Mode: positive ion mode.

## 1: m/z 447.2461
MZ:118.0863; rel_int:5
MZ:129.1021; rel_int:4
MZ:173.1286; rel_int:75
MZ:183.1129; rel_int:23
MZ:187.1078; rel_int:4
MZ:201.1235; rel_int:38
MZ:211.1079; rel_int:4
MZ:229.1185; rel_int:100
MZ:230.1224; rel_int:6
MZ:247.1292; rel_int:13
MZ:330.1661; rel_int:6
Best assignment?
Tentative composition C19H35N4O8+. A better scan would help confirm this. It comes off at 101 s.
Annotated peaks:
- m/z 118.0863 C5H12NO2+
- m/z 129.1021 C6H13N2O+
- m/z 173.1286 C8H17N2O2+
- m/z 183.1129 C9H15N2O2+
- m/z 187.1078 C8H15N2O3+
- m/z 201.1235 C9H17N2O3+
- m/z 211.1079 C10H15N2O3+
- m/z 229.1185 C10H17N2O4+
- m/z 247.1292 C10H19N2O5+
- m/z 330.1661 C14H24N3O6+

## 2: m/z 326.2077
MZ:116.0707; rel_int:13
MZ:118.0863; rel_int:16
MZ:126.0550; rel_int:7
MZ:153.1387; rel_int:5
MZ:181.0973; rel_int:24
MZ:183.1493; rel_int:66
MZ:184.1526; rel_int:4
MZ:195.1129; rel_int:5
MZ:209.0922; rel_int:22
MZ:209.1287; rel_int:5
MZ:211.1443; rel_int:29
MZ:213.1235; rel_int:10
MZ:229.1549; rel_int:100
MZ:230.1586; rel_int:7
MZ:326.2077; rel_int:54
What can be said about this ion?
Tentatively Pro-Pro-Ile, CCC(C)C(NC(=O)C1CCCN1C(=O)C1CCCN1)C(=O)O or a related isomer (C16H27N3O4, [M+H]+). Class: Polypeptides. It comes off at 102 s.
Annotated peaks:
- m/z 116.0707 C5H10NO2+
- m/z 118.0863 C5H12NO2+
- m/z 126.0550 C6H8NO2+
- m/z 153.1387 C9H17N2+
- m/z 181.0973 C9H13N2O2+
- m/z 183.1493 C10H19N2O+
- m/z 195.1129 C10H15N2O2+
- m/z 209.0922 C10H13N2O3+
- m/z 209.1287 C11H17N2O2+
- m/z 211.1443 C11H19N2O2+
- m/z 213.1235 C10H17N2O3+
- m/z 229.1549 C11H21N2O3+ (C5H7NO lost)
- m/z 326.2077 C16H28N3O4+ precursor
Candidates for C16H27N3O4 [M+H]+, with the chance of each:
- Pro-Ile-Pro, CCC(C)C(NC(=O)C1CCCN1)C(=O)N1CCCC1C(=O)O, p=20%
- Pro-Pro-Ile, CCC(C)C(NC(=O)C1CCCN1C(=O)C1CCCN1)C(=O)O, p=11%
- Pro-Leu-Pro, CC(C)CC(NC(=O)C1CCCN1)C(=O)N1CCCC1C(=O)O, p=8%
- Pro-Pro-Leu, CC(C)CC(NC(=O)C1CCCN1C(=O)C1CCCN1)C(=O)O, p=5%
- other, p=56%

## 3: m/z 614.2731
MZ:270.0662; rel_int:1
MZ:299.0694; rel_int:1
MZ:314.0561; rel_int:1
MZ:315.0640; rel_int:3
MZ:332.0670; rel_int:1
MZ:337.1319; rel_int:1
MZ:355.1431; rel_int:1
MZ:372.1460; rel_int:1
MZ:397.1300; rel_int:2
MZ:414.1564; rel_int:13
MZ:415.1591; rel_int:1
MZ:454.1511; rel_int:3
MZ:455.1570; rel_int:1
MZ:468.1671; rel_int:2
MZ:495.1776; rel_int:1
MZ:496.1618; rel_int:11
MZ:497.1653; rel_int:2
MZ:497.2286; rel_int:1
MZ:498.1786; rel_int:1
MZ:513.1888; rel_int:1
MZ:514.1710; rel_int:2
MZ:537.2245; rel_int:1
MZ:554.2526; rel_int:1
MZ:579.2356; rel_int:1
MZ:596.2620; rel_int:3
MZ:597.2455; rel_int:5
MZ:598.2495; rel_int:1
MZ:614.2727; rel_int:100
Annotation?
Precursor loses NH3 to 597.2455, H2O to 596.2620. Tentative formulas, best first: C31H40N3O10+ 0.11. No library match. It comes off at 102 s.

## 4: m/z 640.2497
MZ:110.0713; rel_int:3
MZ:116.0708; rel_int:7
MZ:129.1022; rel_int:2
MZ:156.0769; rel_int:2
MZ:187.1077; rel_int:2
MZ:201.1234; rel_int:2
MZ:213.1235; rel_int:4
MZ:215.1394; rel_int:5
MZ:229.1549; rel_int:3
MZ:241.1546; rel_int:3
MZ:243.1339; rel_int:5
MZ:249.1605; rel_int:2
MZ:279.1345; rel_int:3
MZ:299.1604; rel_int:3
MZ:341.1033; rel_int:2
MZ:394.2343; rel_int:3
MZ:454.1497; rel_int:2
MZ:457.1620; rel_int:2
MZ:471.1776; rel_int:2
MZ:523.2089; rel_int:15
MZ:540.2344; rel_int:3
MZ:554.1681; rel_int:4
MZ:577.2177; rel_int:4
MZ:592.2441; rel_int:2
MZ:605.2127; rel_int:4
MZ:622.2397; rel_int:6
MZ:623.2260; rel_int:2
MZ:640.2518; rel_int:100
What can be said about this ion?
Precursor loses H2O to 622.2397, H2O + NH3 to 605.2127. Tentative formulas, best first: C32H38N3O11+ 0.66. The first would be C32H37N3O11 as [M+H]+. Under C32H38N3O11+: peaks explained: 623.2260 C32H35N2O11+, 622.2397 C32H36N3O10+, 605.2127 C32H33N2O10+, 577.2177 C31H33N2O9+, 540.2344 C28H34N3O8+, 523.2089 C28H31N2O8+, 471.1776 C24H27N2O8+, 457.1620 C23H25N2O8+, 454.1497 C24H24NO8+, 394.2343 C20H32N3O5+, 341.1033 C19H17O6+, 299.1604 C14H23N2O5+, 279.1345 C14H19N2O4+, 249.1605 C14H21N2O2+, 243.1339 C11H19N2O4+, 241.1546 C12H21N2O3+, 229.1549 C11H21N2O3+, 215.1394 C10H19N2O3+, 213.1235 C10H17N2O3+, 201.1234 C9H17N2O3+, 187.1077 C8H15N2O3+, 156.0769 C6H10N3O2+, 129.1022 C6H13N2O+, 116.0708 C5H10NO2+, 110.0713 C5H8N3+. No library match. It comes off at 106 s.

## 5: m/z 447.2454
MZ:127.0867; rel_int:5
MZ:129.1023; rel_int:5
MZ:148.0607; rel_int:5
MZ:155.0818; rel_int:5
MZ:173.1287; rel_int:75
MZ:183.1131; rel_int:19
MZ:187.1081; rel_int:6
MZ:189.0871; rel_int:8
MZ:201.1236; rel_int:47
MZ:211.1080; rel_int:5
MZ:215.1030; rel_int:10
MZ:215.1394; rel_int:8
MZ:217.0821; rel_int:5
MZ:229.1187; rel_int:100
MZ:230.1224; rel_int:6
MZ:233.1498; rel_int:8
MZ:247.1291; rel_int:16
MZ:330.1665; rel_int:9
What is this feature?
Tentative composition C19H35N4O8+. A better scan would help confirm this. It comes off at 107 s.
Annotated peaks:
- m/z 127.0867 C6H11N2O+
- m/z 129.1023 C6H13N2O+
- m/z 148.0607 C5H10NO4+
- m/z 155.0818 C7H11N2O2+
- m/z 173.1287 C8H17N2O2+
- m/z 183.1131 C9H15N2O2+
- m/z 187.1081 C8H15N2O3+
- m/z 189.0871 C7H13N2O4+
- m/z 201.1236 C9H17N2O3+
- m/z 211.1080 C10H15N2O3+
- m/z 215.1030 C9H15N2O4+
- m/z 215.1394 C10H19N2O3+
- m/z 217.0821 C8H13N2O5+
- m/z 229.1187 C10H17N2O4+
- m/z 233.1498 C10H21N2O4+
- m/z 247.1291 C10H19N2O5+
- m/z 330.1665 C14H24N3O6+

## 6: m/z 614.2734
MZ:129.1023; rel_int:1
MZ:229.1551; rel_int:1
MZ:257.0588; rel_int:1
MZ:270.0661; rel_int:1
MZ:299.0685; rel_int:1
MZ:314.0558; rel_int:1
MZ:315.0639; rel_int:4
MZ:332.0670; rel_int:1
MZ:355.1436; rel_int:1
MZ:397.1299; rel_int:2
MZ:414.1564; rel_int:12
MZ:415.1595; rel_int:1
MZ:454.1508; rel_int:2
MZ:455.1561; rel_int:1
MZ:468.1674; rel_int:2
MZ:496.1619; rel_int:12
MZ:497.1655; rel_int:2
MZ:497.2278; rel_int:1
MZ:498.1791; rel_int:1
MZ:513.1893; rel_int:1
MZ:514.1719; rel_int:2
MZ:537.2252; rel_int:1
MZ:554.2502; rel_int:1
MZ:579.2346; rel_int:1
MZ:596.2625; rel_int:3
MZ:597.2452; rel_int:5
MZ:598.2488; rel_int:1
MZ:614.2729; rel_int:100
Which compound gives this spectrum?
Precursor loses H2O to 596.2625. Tentative formulas, best first: C29H37FN7O7+ 0.97. Under C29H37FN7O7+: fragment formulas: 597.2452 C29H34FN6O7+, 596.2625 C29H35FN7O6+, 579.2346 C29H32FN6O6+, 537.2252 C27H30FN6O5+, 514.1719 C24H25FN5O7+, 513.1893 C24H26FN6O6+, 498.1791 C24H25FN5O6+, 496.1619 C24H23FN5O6+, 454.1508 C22H21FN5O5+, 355.1436 C23H19N2O2+, 229.1551 C11H21N2O3+, 129.1023 C6H13N2O+. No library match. It comes off at 108 s.

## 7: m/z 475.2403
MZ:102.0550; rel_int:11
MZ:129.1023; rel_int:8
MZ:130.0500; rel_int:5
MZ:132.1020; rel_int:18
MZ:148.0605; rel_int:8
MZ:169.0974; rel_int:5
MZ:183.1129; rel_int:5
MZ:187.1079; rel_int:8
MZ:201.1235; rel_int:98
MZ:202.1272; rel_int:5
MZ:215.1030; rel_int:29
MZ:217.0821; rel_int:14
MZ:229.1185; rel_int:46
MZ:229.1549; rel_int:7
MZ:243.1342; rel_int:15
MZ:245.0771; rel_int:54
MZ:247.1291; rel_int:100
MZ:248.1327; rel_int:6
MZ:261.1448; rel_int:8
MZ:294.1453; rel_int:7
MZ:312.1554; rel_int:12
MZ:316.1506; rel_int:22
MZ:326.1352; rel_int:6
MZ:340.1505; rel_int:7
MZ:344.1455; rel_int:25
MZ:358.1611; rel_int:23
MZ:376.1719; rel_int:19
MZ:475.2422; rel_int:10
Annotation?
Likely formula C20H34N4O9 ([M+H]+, ion C20H35N4O9+). A better scan would help confirm this. It comes off at 109 s.
Annotated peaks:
- m/z 102.0550 C4H8NO2+
- m/z 129.1023 C6H13N2O+
- m/z 130.0500 C5H8NO3+
- m/z 132.1020 C6H14NO2+
- m/z 148.0605 C5H10NO4+
- m/z 169.0974 C8H13N2O2+
- m/z 183.1129 C9H15N2O2+
- m/z 187.1079 C8H15N2O3+
- m/z 201.1235 C9H17N2O3+
- m/z 215.1030 C9H15N2O4+
- m/z 217.0821 C8H13N2O5+
- m/z 229.1185 C10H17N2O4+
- m/z 229.1549 C11H21N2O3+
- m/z 243.1342 C11H19N2O4+
- m/z 245.0771 C9H13N2O6+
- m/z 247.1291 C10H19N2O5+
- m/z 261.1448 C11H21N2O5+
- m/z 294.1453 C14H20N3O4+
- m/z 312.1554 C14H22N3O5+
- m/z 316.1506 C13H22N3O6+
- m/z 326.1352 C14H20N3O6+
- m/z 340.1505 C15H22N3O6+
- m/z 344.1455 C14H22N3O7+
- m/z 358.1611 C15H24N3O7+
- m/z 376.1719 C15H26N3O8+ (C5H9NO lost)
- m/z 475.2422 C20H35N4O9+ precursor

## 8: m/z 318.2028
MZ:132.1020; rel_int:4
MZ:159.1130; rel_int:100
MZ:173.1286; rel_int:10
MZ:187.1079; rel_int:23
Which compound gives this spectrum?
Likely formula C14H27N3O5 ([M+H]+, ion C14H28N3O5+). It comes off at 110 s.
Annotated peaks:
- m/z 132.1020 C6H14NO2+
- m/z 159.1130 C7H15N2O2+
- m/z 173.1286 C8H17N2O2+
- m/z 187.1079 C8H15N2O3+
Candidates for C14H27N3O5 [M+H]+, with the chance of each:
- Ser-Val-Leu, CC(C)CC(NC(=O)C(NC(=O)C(N)CO)C(C)C)C(=O)O, p=25%
- Ser-Val-Ile, CCC(C)C(NC(=O)C(NC(=O)C(N)CO)C(C)C)C(=O)O, p=12%
- other, p=63%

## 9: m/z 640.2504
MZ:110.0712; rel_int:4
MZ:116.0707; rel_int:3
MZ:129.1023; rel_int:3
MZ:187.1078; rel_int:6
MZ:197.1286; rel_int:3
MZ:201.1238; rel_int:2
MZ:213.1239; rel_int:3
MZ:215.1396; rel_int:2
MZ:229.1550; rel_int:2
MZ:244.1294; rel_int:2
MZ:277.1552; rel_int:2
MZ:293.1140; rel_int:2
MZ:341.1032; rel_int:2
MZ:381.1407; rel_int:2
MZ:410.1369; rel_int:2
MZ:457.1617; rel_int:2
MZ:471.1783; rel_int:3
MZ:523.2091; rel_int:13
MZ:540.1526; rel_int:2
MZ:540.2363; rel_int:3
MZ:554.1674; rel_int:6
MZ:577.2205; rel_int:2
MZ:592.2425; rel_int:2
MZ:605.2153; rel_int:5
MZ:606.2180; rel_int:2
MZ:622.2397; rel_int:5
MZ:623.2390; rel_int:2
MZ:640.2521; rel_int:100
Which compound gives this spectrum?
Precursor loses H2O to 622.2397. Tentative formulas, best first: C32H38N3O11+ 0.52. The first would be C32H37N3O11 as [M+H]+. Under C32H38N3O11+: main product ions: 622.2397 C32H36N3O10+, 605.2153 C32H33N2O10+, 577.2205 C31H33N2O9+, 554.1674 C28H28NO11+, 523.2091 C28H31N2O8+, 471.1783 C24H27N2O8+, 457.1617 C23H25N2O8+, 381.1407 C15H25O11+, 341.1032 C19H17O6+, 293.1140 C14H17N2O5+, 277.1552 C15H21N2O3+, 244.1294 C10H18N3O4+, 229.1550 C11H21N2O3+, 215.1396 C10H19N2O3+, 213.1239 C10H17N2O3+, 201.1238 C9H17N2O3+, 197.1286 C10H17N2O2+, 187.1078 C8H15N2O3+, 129.1023 C6H13N2O+, 116.0707 C5H10NO2+, 110.0712 C5H8N3+. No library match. It comes off at 111 s.

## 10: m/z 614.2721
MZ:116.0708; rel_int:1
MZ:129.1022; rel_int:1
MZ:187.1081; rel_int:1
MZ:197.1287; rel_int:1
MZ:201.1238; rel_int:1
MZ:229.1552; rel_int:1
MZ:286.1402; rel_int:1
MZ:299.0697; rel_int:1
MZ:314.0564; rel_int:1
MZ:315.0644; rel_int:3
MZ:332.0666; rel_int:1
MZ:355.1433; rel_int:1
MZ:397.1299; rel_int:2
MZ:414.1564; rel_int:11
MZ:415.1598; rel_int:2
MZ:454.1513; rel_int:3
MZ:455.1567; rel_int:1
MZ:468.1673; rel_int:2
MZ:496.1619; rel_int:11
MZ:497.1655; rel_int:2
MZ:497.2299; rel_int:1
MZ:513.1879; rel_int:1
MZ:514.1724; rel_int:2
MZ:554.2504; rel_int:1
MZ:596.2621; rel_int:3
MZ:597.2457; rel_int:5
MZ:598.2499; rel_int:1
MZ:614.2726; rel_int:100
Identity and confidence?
Precursor loses NH3 to 597.2457, H2O to 596.2621. Tentative formulas, best first: C29H37FN7O7+ 0.66; C31H40N3O10+ 0.23; C32H36N7O6+ 0.10. Under C29H37FN7O7+: main product ions: 597.2457 C29H34FN6O7+, 596.2621 C29H35FN7O6+, 554.2504 C27H33FN7O5+, 514.1724 C24H25FN5O7+, 513.1879 C24H26FN6O6+, 496.1619 C24H23FN5O6+, 454.1513 C22H21FN5O5+, 355.1433 C23H19N2O2+, 229.1552 C11H21N2O3+, 201.1238 C9H17N2O3+, 197.1287 C10H17N2O2+, 187.1081 C8H15N2O3+, 129.1022 C6H13N2O+, 116.0708 C5H10NO2+. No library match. It comes off at 113 s.

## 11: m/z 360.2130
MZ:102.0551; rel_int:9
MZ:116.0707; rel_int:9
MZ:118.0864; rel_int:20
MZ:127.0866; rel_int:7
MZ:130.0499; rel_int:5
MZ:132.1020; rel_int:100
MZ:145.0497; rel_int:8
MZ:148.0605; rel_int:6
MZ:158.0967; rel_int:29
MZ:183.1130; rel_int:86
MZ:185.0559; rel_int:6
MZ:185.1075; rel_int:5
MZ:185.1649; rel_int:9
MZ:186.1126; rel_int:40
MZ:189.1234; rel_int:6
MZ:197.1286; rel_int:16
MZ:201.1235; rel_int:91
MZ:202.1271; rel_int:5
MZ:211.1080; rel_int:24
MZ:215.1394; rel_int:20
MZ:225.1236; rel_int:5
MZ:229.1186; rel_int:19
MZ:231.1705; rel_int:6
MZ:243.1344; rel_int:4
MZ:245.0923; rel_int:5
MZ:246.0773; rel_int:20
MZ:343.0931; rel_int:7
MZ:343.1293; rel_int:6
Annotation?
Tentatively Glu-Val-Leu, CC(C)CC(NC(=O)C(NC(=O)C(N)CCC(=O)O)C(C)C)C(=O)O or a related isomer (C16H29N3O6, [M+H]+). It comes off at 114 s.
Annotated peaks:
- m/z 102.0551 C4H8NO2+
- m/z 116.0707 C5H10NO2+
- m/z 118.0864 C5H12NO2+
- m/z 127.0866 C6H11N2O+
- m/z 130.0499 C5H8NO3+
- m/z 132.1020 C6H14NO2+
- m/z 145.0497 C6H9O4+
- m/z 148.0605 C5H10NO4+
- m/z 158.0967 C11H12N+
- m/z 183.1130 C9H15N2O2+
- m/z 185.0559 C7H9N2O4+
- m/z 185.1075 C12H13N2+
- m/z 185.1649 C10H21N2O+
- m/z 186.1126 C9H16NO3+
- m/z 189.1234 C8H17N2O3+
- m/z 197.1286 C10H17N2O2+
- m/z 201.1235 C9H17N2O3+
- m/z 211.1080 C10H15N2O3+
- m/z 215.1394 C10H19N2O3+
- m/z 225.1236 C11H17N2O3+
- m/z 229.1186 C10H17N2O4+
- m/z 231.1705 C11H23N2O3+
- m/z 243.1344 C11H19N2O4+

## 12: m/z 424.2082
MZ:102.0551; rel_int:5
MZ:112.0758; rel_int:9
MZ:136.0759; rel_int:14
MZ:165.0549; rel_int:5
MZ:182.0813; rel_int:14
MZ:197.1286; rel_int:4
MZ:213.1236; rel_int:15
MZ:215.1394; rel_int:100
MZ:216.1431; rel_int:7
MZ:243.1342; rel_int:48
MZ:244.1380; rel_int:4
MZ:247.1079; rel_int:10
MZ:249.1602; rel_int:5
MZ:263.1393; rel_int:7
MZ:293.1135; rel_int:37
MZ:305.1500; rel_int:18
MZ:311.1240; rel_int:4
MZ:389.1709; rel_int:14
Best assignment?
Tentatively Ile-Tyr-Glu, CCC(C)C(N)C(=O)NC(Cc1ccc(O)cc1)C(=O)NC(CCC(=O)O)C(=O)O or a related isomer (C20H29N3O7, [M+H]+). It comes off at 115 s.
Annotated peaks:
- m/z 102.0551 C4H8NO2+
- m/z 112.0758 C6H10NO+
- m/z 136.0759 C8H10NO+
- m/z 165.0549 C9H9O3+
- m/z 182.0813 C9H12NO3+
- m/z 197.1286 C10H17N2O2+
- m/z 213.1236 C10H17N2O3+
- m/z 215.1394 C10H19N2O3+
- m/z 243.1342 C11H19N2O4+
- m/z 247.1079 C13H15N2O3+
- m/z 249.1602 C14H21N2O2+
- m/z 263.1393 C14H19N2O3+
- m/z 293.1135 C14H17N2O5+
- m/z 305.1500 C16H21N2O4+
- m/z 311.1240 C14H19N2O6+
- m/z 389.1709 C20H25N2O6+ (H2O + NH3 lost)

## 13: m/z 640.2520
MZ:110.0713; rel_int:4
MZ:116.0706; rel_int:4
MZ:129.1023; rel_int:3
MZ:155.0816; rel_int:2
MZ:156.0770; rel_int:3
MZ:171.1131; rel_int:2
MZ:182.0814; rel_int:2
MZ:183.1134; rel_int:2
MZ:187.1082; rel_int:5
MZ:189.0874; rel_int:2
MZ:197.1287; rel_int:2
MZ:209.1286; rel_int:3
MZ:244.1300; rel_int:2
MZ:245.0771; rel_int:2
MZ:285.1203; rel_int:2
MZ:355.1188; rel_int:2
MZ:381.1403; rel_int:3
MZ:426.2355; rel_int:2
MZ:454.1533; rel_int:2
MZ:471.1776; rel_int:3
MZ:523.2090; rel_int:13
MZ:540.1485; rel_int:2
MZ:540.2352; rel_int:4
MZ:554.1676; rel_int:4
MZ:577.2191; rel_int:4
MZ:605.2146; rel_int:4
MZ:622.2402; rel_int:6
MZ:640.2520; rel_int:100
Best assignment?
Precursor loses H2O to 622.2402, H2O + NH3 to 605.2146. Tentative formulas, best first: C30H35FN7O8+ 0.62; C33H34N7O7+ 0.30. The first would be C30H34FN7O8 as [M+H]+. Under C30H35FN7O8+: assigned ions: 622.2402 C30H33FN7O7+, 605.2146 C30H30FN6O7+, 577.2191 C29H30FN6O6+, 554.1676 C26H25FN5O8+, 454.1533 C22H21FN5O5+, 209.1286 C11H17N2O2+, 197.1287 C10H17N2O2+, 189.0874 C7H13N2O4+, 187.1082 C8H15N2O3+, 182.0814 C9H12NO3+, 171.1131 C8H15N2O2+, 155.0816 C7H11N2O2+, 129.1023 C6H13N2O+, 116.0706 C5H10NO2+, 110.0713 C5H8N3+. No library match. It comes off at 116 s.

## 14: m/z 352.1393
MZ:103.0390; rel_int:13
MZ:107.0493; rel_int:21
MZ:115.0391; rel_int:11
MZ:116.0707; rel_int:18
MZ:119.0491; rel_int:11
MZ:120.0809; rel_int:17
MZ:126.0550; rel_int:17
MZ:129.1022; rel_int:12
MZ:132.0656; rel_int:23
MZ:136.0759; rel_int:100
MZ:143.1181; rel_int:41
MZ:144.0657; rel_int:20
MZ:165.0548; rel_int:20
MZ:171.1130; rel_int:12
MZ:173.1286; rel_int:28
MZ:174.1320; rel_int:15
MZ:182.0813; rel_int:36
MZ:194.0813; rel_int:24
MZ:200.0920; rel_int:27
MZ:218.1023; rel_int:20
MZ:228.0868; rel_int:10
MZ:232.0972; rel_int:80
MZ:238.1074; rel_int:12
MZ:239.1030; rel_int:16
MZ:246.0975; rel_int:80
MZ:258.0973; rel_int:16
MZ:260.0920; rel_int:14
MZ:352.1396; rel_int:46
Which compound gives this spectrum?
Likely formula C17H21NO7 ([M+H]+, ion C17H22NO7+). It comes off at 118 s.
Annotated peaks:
- m/z 103.0390 C4H7O3+
- m/z 107.0493 C7H7O+
- m/z 115.0391 C5H7O3+
- m/z 116.0707 C5H10NO2+
- m/z 119.0491 C8H7O+
- m/z 120.0809 C8H10N+
- m/z 126.0550 C6H8NO2+
- m/z 132.0656 C5H10NO3+
- m/z 136.0759 C8H10NO+
- m/z 144.0657 C6H10NO3+
- m/z 165.0548 C9H9O3+
- m/z 182.0813 C9H12NO3+
- m/z 194.0813 C10H12NO3+
- m/z 200.0920 C9H14NO4+
- m/z 218.1023 C9H16NO5+
- m/z 228.0868 C10H14NO5+
- m/z 232.0972 C13H14NO3+
- m/z 238.1074 C12H16NO4+
- m/z 246.0975 C10H16NO6+
- m/z 258.0973 C11H16NO6+ (C6H6O lost)
- m/z 260.0920 C14H14NO4+ (C3H8O3 lost)
- m/z 352.1396 C17H22NO7+ precursor

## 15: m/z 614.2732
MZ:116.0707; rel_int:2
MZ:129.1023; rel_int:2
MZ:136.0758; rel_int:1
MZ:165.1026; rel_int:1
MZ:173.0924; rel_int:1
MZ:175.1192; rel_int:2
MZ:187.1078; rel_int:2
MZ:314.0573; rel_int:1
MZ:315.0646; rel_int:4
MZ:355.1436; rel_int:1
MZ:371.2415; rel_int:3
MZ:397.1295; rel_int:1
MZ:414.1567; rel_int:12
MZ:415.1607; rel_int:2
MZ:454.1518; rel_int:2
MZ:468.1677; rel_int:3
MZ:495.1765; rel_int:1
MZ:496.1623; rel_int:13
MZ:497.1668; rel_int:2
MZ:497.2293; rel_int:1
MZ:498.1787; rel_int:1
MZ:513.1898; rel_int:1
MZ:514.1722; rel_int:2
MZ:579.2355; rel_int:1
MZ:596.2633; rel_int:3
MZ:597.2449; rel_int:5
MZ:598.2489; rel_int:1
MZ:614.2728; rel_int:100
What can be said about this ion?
Precursor loses H2O to 596.2633. Tentative formulas, best first: C29H37FN7O7+ 0.83; C32H36N7O6+ 0.17. Under C29H37FN7O7+: main product ions: 597.2449 C29H34FN6O7+, 596.2633 C29H35FN7O6+, 579.2355 C29H32FN6O6+, 514.1722 C24H25FN5O7+, 513.1898 C24H26FN6O6+, 498.1787 C24H25FN5O6+, 496.1623 C24H23FN5O6+, 454.1518 C22H21FN5O5+, 414.1567 C20H21FN5O4+, 355.1436 C23H19N2O2+, 187.1078 C8H15N2O3+, 175.1192 C6H15N4O2+, 173.0924 C7H13N2O3+, 136.0758 C8H10NO+, 129.1023 C6H13N2O+, 116.0707 C5H10NO2+. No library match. It comes off at 119 s.

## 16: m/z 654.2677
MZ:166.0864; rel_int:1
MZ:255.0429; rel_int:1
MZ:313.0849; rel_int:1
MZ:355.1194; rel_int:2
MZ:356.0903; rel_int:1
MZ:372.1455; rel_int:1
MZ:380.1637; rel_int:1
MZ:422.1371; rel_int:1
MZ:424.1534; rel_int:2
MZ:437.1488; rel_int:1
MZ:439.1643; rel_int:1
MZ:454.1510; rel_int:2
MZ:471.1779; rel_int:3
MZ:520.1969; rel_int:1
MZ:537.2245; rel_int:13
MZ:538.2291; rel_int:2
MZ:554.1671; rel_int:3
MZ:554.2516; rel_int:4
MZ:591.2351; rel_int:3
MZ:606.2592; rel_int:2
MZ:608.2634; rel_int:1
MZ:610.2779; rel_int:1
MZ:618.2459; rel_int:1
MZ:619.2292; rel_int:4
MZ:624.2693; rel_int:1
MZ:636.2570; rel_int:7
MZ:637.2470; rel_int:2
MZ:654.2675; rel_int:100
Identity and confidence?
Precursor loses H2O to 636.2570, H2O + NH3 to 619.2292, 2 H2O to 618.2459, CH2O2 to 608.2634. No confident formula. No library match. It comes off at 119 s.

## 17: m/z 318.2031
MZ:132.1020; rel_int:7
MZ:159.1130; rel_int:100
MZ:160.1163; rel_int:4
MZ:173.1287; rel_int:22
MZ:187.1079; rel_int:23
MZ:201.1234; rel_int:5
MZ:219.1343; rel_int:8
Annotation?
Likely formula C14H27N3O5 ([M+H]+, ion C14H28N3O5+). It comes off at 121 s.
Annotated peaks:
- m/z 132.1020 C6H14NO2+
- m/z 159.1130 C7H15N2O2+
- m/z 173.1287 C8H17N2O2+
- m/z 187.1079 C8H15N2O3+
- m/z 201.1234 C9H17N2O3+
- m/z 219.1343 C9H19N2O4+ (C5H9NO lost)
Candidates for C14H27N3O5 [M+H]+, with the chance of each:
- Ser-Val-Leu, CC(C)CC(NC(=O)C(NC(=O)C(N)CO)C(C)C)C(=O)O, p=25%
- Ser-Val-Ile, CCC(C)C(NC(=O)C(NC(=O)C(N)CO)C(C)C)C(=O)O, p=12%
- other, p=63%

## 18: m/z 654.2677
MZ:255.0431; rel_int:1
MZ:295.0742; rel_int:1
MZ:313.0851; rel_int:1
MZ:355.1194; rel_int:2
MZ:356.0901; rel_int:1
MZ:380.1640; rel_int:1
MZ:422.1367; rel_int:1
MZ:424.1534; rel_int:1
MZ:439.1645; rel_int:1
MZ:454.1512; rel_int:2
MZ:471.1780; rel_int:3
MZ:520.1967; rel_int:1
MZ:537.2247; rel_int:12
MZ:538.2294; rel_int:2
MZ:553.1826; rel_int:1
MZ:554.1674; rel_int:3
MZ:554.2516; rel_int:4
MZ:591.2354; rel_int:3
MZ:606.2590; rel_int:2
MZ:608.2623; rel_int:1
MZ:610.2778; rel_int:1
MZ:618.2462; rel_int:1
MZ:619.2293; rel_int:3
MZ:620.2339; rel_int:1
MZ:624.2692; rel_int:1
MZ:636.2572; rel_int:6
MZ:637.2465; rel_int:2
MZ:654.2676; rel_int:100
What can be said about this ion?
Precursor loses H2O to 636.2572, H2O + NH3 to 619.2293, 2 H2O to 618.2462, CH2O2 to 608.2623. No confident formula. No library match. It comes off at 124 s.

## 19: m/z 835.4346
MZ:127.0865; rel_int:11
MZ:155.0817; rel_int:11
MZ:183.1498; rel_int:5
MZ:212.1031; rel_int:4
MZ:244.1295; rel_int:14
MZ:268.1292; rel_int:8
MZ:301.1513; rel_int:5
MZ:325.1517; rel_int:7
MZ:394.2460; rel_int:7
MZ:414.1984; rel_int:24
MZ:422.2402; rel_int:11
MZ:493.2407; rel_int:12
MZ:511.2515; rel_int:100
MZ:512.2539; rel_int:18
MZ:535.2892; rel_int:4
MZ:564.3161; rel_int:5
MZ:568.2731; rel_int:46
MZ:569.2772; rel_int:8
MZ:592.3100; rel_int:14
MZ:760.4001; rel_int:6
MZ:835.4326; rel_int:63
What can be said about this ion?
Tentative composition C37H59N10O12+. It comes off at 129 s.
Annotated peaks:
- m/z 127.0865 C6H11N2O+
- m/z 155.0817 C7H11N2O2+
- m/z 183.1498 C10H19N2O+
- m/z 212.1031 C9H14N3O3+
- m/z 244.1295 C10H18N3O4+
- m/z 268.1292 C12H18N3O4+
- m/z 568.2731 C24H38N7O9+
- m/z 760.4001 C35H54N9O10+ (C2H5NO2 lost)
- m/z 835.4326 C37H59N10O12+ precursor

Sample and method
Sample origin: Streptomyces sp. YR375
Instrument: Q Exactive
Sample metadata: strain: Streptomyces sp. YR375; method: C18 reverse phase, positive mode, Q Exactive; medium: R2A; material: culture supernatant; extract: methanol-water (1:1)
Title: Populus trees 153 microbial isolates
Keywords: Populus tree, Plant-microbiome
